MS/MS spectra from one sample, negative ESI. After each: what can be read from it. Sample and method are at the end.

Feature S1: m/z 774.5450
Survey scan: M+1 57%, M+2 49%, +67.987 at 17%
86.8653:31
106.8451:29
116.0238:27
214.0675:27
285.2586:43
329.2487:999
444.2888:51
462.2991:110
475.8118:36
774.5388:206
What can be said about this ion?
Fragment formulas: 462.2991 C23H45NO6P-, 444.2888 C23H43NO5P-, 329.2487 C22H33O2-, 285.2586 C21H33-. A weak lead: PE O-40:7, C45H78NO7P, [M-H]-. Confidence 0.53. RT = 559 s Energy setting: 25.

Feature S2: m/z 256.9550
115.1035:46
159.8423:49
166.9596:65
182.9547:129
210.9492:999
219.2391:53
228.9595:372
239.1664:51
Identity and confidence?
Reads as inorganic or metal-containing ion. Confidence 0.80. RT = 543 s Energy setting: 25.

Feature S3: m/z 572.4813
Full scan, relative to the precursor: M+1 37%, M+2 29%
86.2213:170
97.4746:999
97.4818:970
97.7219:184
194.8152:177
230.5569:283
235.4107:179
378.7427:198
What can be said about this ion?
Composition C34H67ClNO3-; not identified further. Another ion of the same compound would help confirm this. Much of the strong signal is not assigned to this ion. RT = 570 s Energy setting: 25.

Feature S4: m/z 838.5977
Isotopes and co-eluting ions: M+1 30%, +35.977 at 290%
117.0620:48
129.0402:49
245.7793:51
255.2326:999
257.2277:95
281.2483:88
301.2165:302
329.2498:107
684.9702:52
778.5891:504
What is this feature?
A weak lead: PC O-38:5, C46H84NO7P, [M+HCOO]-. A better scan would help confirm this. Confidence 0.68. RT = 572 s Energy setting: 25.

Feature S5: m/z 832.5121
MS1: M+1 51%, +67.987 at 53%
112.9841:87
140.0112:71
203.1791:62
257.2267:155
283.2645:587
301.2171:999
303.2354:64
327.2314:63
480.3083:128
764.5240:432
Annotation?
Likely the lipid PE 38:5 (C43H76NO8P, [M-H+HCOONa]-). Another ion of the same compound would help confirm this. Confidence 0.79. RT = 546 s Energy setting: 25.

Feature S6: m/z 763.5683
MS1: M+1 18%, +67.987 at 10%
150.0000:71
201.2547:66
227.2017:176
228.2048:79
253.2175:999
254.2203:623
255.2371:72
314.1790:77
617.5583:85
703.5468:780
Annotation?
Composition C41H81NO9P-; not identified further. The selected precursor is its M+1 isotope peak. RT = 545 s Energy setting: 25.

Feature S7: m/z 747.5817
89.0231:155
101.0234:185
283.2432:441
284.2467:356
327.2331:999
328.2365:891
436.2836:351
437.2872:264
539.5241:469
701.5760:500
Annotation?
Composition C41H80NO10-; not identified further. The selected precursor is its M+1 isotope peak. The spectrum may be mixed. RT = 535 s Energy setting: 25.

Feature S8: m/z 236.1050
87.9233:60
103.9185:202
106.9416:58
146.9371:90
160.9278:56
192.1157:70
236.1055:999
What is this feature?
Reads as inorganic or metal-containing ion. Confidence 0.80. The spectrum may be mixed. RT = 555 s Energy setting: 25.

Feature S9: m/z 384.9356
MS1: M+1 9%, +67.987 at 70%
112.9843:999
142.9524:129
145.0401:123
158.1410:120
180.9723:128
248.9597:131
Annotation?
Probably not a sample metabolite as such: salt cluster ion, C6O6F9Na2-. Confidence 0.96. RT = 563 s Energy setting: 25.

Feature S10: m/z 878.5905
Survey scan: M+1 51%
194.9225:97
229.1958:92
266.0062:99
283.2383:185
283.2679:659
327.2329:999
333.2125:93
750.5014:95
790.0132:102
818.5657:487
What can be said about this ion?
Composition C49H85NO10P-; not identified further. A better scan would help confirm this. RT = 553 s Energy setting: 25.

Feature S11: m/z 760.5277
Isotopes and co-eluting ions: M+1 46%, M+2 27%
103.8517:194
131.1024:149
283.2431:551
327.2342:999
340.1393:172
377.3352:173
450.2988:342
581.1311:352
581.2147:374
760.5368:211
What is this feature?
Assigned ions: 450.2988 C22H45NO6P-, 283.2431 C21H31-. Composition C44H75NO7P-; not identified further. RT = 570 s Energy setting: 25.

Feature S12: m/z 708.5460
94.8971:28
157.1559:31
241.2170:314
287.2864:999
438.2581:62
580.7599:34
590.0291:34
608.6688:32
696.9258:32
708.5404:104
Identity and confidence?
No confident match or formula. RT = 551 s Energy setting: 25.

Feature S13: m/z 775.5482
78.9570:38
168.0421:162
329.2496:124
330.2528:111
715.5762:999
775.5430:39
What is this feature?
Tentative composition C42H80O10P-. A better scan would help confirm this. The spectrum may be mixed. RT = 561 s Energy setting: 25.

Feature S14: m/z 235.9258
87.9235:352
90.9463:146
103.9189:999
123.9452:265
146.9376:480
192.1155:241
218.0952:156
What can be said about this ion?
Reads as inorganic or metal-containing ion. Confidence 0.80. RT = 543 s Energy setting: 25.

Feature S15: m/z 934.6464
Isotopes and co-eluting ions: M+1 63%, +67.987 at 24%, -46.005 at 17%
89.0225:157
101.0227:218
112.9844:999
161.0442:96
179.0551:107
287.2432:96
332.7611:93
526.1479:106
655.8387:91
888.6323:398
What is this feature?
Tentative composition C49H92NO15-. Much of the strong signal is not assigned to this ion. RT = 558 s Energy setting: 25.

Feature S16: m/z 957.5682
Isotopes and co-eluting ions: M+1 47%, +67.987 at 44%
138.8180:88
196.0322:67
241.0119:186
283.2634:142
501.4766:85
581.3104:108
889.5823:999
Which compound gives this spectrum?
A weak lead: PI 38:2, C47H87O13P, [M-H+HCOONa]-. Another ion of the same compound would help confirm this. Confidence 0.63. RT = 563 s Energy setting: 25.

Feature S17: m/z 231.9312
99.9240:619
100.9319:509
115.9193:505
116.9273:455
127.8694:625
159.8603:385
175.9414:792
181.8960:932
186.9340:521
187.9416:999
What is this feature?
Reads as inorganic or metal-containing ion. Confidence 0.80. RT = 566 s Energy setting: 25.

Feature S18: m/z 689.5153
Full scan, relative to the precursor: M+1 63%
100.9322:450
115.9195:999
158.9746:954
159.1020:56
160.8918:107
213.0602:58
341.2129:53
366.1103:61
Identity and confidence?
Reads as inorganic or metal-containing ion. Confidence 0.80. RT = 535 s Energy setting: 25.

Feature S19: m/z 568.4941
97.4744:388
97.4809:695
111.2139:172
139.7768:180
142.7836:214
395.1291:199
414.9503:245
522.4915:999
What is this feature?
Composition C34H66NO5-; not identified further. Much of the strong signal is not assigned to this ion. The spectrum may be mixed. RT = 538 s Energy setting: 25.

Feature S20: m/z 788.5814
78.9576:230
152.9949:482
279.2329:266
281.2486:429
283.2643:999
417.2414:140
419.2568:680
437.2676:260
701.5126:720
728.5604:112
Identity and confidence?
Peaks explained: 701.5126 C39H74O8P-, 419.2568 C21H40O6P-, 283.2643 C18H35O2-, 152.9949 C3H6O5P-. Tentative composition C43H83NO9P-. Confidence 0.82. The spectrum may be mixed. RT = 565 s Energy setting: 25.

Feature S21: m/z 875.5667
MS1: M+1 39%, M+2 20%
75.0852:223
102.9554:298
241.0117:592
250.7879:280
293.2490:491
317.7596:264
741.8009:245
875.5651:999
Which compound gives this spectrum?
Composition C46H84O13P-; not identified further. A better scan would help confirm this. RT = 548 s Energy setting: 25.

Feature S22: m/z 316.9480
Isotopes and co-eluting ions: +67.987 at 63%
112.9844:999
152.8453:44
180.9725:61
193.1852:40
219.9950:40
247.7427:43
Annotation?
Reads as inorganic or metal-containing ion. Confidence 0.65. RT = 564 s Energy setting: 25.

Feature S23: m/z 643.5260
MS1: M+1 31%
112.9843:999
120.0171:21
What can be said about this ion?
Reads as inorganic or metal-containing ion. Confidence 0.65. RT = 534 s Energy setting: 25.

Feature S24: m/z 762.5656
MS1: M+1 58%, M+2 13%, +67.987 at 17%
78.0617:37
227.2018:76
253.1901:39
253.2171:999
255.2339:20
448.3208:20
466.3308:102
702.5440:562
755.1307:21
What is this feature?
Peaks explained: 702.5440 C39H77NO7P-, 253.2171 C16H29O2-. A weak lead: PC O-32:1, C40H80NO7P, [M+HCOO]-. Confidence 0.67. RT = 549 s Energy setting: 25.

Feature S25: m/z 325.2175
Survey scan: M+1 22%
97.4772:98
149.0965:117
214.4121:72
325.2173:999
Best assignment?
Composition C22H29O2-; not identified further. A better scan would help confirm this. RT = 556 s Energy setting: 25.

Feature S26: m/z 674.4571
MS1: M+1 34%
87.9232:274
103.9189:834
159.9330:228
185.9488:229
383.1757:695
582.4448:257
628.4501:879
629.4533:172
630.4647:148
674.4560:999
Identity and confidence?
Neutral losses: CH2O2 to 628.4501. RT = 533 s Energy setting: 25.

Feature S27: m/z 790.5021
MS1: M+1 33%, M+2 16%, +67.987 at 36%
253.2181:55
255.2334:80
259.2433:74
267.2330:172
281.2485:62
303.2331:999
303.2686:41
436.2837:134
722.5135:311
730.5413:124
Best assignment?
A weak lead: PE O-36:5, C41H74NO7P, [M-H+HCOONa]-. Another ion of the same compound would help confirm this. Confidence 0.69. RT = 551 s Energy setting: 25.

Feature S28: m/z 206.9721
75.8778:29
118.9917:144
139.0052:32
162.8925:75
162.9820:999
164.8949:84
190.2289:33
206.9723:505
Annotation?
Reads as inorganic or metal-containing ion. Confidence 0.80. RT = 543 s Energy setting: 25.

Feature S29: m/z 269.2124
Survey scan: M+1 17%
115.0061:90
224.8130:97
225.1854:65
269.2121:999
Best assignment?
Tentative composition C16H29O3-. RT = 550 s Energy setting: 25.

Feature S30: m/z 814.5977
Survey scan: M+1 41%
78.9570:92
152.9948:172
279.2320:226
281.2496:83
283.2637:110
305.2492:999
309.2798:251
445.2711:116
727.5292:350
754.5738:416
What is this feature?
Fragments: 754.5738 C43H81NO7P-, 727.5292 C41H76O8P-, 305.2492 C20H33O2-. A weak lead: PC O-36:3, C44H84NO7P, [M+HCOO]-. Confidence 0.54. RT = 577 s Energy setting: 25.

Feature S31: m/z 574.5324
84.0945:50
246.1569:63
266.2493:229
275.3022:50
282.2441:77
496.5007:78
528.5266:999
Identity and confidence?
Neutral losses: CH2O2 to 528.5266. RT = 537 s Energy setting: 25.

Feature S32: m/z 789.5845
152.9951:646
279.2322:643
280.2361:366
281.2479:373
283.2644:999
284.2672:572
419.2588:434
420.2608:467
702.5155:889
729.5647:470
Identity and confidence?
Tentative composition C43H83NO9P-. The selected precursor is its M+1 isotope peak. The spectrum may be mixed. RT = 564 s Energy setting: 25.

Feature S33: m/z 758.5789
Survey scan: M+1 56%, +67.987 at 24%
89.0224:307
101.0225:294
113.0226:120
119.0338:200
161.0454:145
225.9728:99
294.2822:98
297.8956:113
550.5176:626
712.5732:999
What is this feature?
Peaks explained: 712.5732 C41H78NO8-, 161.0454 C6H9O5-. Composition C42H80NO10-; not identified further. RT = 548 s Energy setting: 25.

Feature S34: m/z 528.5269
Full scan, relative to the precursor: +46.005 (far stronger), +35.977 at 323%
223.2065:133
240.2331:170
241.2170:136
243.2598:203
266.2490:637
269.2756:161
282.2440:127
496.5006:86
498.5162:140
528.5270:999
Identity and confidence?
Neutral losses: CH2O to 498.5162, CH4O to 496.5006. RT = 535 s Energy setting: 25.

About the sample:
Species: Homo sapiens
Acquired on: Thermo Q Exactive Orbitrap
Sample: a blank or control run
Study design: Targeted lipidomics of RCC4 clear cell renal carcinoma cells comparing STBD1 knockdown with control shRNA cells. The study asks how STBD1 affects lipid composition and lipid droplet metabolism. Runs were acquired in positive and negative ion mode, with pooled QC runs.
Medium: DMEM with 10% fetal bovine serum
Material: renal cancer cells
Strain: RCC4
Method: negative ion mode
Extract: methanol-chloroform lipid extraction
Genotype: control shRNA (shNC)
Study: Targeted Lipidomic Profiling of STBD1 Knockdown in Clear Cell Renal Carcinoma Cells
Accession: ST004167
